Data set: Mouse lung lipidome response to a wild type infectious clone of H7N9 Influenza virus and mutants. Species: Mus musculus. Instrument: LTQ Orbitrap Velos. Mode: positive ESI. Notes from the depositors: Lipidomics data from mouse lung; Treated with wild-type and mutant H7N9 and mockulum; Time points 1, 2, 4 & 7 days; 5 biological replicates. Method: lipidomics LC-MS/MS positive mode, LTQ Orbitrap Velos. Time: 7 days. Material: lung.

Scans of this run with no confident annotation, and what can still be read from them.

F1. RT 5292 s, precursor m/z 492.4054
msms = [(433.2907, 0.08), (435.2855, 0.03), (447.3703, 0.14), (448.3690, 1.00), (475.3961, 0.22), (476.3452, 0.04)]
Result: Best ion formula, uncertain: C30H54NO4+. A better scan would help confirm this. Some main peaks are unassigned, so the spectrum may be mixed.

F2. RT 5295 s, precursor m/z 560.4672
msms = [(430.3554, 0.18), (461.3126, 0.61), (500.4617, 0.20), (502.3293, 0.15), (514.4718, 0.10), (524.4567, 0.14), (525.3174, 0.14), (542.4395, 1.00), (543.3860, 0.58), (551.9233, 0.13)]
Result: Best ion formula, uncertain: C35H62NO4+. A better scan would help confirm this. Some main peaks are unassigned, so the spectrum may be mixed.

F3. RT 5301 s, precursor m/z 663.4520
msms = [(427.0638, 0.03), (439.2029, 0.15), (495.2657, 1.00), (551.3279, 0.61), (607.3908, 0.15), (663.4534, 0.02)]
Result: Likely Tris(2,4-di-tert-butylphenyl)phosphate, CC(C)(C)c1ccc(OP(=O)(Oc2ccc(C(C)(C)C)cc2C(C)(C)C)Oc2ccc(C(C)(C)C)cc2C(C)(C)C)c(C(C)(C)C)c1 (C42H63O4P, [M+H]+). Estimated probability 0.80.
Possible structures for C42H63O4P [M+H]+ (probability): 80% Tris(2,4-di-tert-butylphenyl)phosphate, CC(C)(C)c1ccc(OP(=O)(Oc2ccc(C(C)(C)C)cc2C(C)(C)C)Oc2ccc(C(C)(C)C)cc2C(C)(C)C)c(C(C)(C)C)c1; 4% tris(3,5-ditert-butylphenyl) phosphate, CC(C)(C)c1cc(OP(=O)(Oc2cc(C(C)(C)C)cc(C(C)(C)C)c2)Oc2cc(C(C)(C)C)cc(C(C)(C)C)c2)cc(C(C)(C)C)c1; 16% something else
Assigned peaks: 663.4534: C42H64O4P+ precursor; 607.3908: C38H56O4P+ loss of C4H8; 551.3279: C34H48O4P+; 495.2657: C30H40O4P+; 439.2029: C26H32O4P+

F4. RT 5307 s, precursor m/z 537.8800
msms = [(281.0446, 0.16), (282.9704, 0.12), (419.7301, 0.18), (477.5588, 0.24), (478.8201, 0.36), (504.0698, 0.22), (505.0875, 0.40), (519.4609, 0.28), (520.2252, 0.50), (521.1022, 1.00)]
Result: Reads as inorganic or metal-containing ion. A better scan would help confirm this. Estimated probability 0.78.

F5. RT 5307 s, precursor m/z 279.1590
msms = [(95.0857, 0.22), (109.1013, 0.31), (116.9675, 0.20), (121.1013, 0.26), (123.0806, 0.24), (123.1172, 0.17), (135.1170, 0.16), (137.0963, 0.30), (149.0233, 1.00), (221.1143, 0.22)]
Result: Ion C16H23O4+, likely [M+H]+ of C16H22O4; structure open. Class: Benzene and substituted derivatives. Estimated probability 0.81.
Assigned peaks: 149.0233: C8H5O3+; 137.0963: C9H13O+; 135.1170: C10H15+; 123.1172: C9H15+; 123.0806: C8H11O+; 121.1013: C9H13+; 109.1013: C8H13+; 95.0857: C7H11+

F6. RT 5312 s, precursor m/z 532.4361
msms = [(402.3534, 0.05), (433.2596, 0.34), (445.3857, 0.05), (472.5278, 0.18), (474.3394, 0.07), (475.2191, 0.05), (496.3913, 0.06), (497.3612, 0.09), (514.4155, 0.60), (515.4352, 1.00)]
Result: Best ion formula, uncertain: C33H58NO4+.

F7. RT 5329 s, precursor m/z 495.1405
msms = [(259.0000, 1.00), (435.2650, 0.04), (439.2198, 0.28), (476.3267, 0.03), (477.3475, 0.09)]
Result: Ranked ion formulas (unconfirmed): C28H24NaO7+ 0.20.

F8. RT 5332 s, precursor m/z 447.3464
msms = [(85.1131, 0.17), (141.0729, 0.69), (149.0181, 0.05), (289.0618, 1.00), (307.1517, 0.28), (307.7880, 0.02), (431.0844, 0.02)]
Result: Best ion formula, uncertain: C28H47O4+. A better scan would help confirm this. Some main peaks are unassigned, so the spectrum may be mixed.
